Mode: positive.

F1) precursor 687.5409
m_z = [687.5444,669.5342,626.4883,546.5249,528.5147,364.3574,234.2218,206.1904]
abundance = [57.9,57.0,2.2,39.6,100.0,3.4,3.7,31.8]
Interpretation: Probably PE-Cer 36:2;O2, C38H75N2O6P, as [M+H]+. tR 391 s.
Fragment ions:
- 687.5444 C38H76N2O6P+ (precursor)
- 669.5342 C38H74N2O5P+ loss of H2O
- 546.5249 C36H68NO2+ loss of C2H8NO4P
- 528.5147 C36H66NO+ loss of C2H10NO5P
- 206.1904 C14H24N+

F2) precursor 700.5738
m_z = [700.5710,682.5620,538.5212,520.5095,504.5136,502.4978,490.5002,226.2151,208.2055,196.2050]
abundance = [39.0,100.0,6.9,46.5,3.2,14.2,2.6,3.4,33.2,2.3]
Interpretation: Probably HexCer 34:1;O2, C40H77NO8, as [M+H]+. tR 378 s.
Fragment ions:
- 700.5710 C40H78NO8+ (precursor)
- 682.5620 C40H76NO7+ loss of H2O
- 538.5212 C34H68NO3+ loss of C6H10O5
- 520.5095 C34H66NO2+ loss of C6H12O6
- 502.4978 C34H64NO+ loss of C6H14O7
- 208.2055 C14H26N+

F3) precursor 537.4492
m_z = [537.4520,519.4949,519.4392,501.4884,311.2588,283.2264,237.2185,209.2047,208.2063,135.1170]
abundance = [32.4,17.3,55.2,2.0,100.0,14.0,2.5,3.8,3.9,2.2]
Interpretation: Tentative formulas, best first: C33H61O5+, score 0.82; C31H62NaO5+, score 0.17. If right, neutral C33H60O5, [M+H]+. Assuming C33H61O5+: assigned ions: 519.4392 C33H59O4+, 311.2588 C19H35O3+, 283.2264 C17H31O3+. Mass differences fit H2O to 519.4392. tR 388 s.

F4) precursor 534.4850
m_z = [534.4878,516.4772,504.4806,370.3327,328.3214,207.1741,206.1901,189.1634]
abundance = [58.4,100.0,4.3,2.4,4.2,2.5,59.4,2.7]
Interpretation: Probably Cer 34:3;O2, C34H63NO3, as [M+H]+. tR 381 s.
Fragment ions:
- 534.4878 C34H64NO3+ (precursor)
- 516.4772 C34H62NO2+ loss of H2O
- 328.3214 C20H42NO2+
- 206.1901 C14H24N+

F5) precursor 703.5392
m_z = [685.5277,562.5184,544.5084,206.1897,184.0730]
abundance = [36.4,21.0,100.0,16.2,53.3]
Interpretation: Ion formula probably C38H76N2O7P+. Likely class: Organic phosphoric acids and derivatives. tR 376 s.
Fragment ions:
- 685.5277 C38H74N2O6P+ loss of H2O
- 562.5184 C36H68NO3+ loss of C2H8NO4P
- 544.5084 C36H66NO2+ loss of C2H10NO5P
- 206.1897 C14H24N+
- 184.0730 C5H15NO4P+

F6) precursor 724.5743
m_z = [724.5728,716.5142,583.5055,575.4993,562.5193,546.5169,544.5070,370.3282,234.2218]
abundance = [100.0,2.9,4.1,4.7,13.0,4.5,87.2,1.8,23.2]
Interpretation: Likely formula C42H77NO8 ([M+H]+, ion C42H78NO8+). tR 383 s.
Fragment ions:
- 724.5728 C42H78NO8+ (precursor)
- 583.5055 C39H67O3+ loss of C3H11NO5
- 575.4993 C37H67O4+ loss of C5H11NO4
- 562.5193 C36H68NO3+ loss of C6H10O5
- 544.5070 C36H66NO2+ loss of C6H12O6
- 234.2218 C16H28N+

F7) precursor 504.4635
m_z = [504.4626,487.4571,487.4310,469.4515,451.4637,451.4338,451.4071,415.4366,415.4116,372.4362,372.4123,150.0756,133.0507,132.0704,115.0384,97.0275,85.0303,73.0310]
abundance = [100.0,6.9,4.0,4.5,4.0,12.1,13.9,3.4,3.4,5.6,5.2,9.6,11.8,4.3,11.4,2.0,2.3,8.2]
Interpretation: By mass alone: 115.0384 C5H7O3+. tR 390 s.

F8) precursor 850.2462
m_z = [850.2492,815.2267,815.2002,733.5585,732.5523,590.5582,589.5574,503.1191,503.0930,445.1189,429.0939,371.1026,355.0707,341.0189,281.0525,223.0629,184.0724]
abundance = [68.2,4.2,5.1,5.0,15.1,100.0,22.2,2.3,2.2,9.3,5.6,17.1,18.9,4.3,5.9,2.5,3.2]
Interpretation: Likely siloxane background ion. A better scan would help confirm this. tR 372 s.

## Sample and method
Organism: Aedes albopictus
Sample: time: 11 days post-oviposition; material: eggs; treatment: short day photoperiod (8h light:16h dark), diapause; method: QTOF positive mode
Project: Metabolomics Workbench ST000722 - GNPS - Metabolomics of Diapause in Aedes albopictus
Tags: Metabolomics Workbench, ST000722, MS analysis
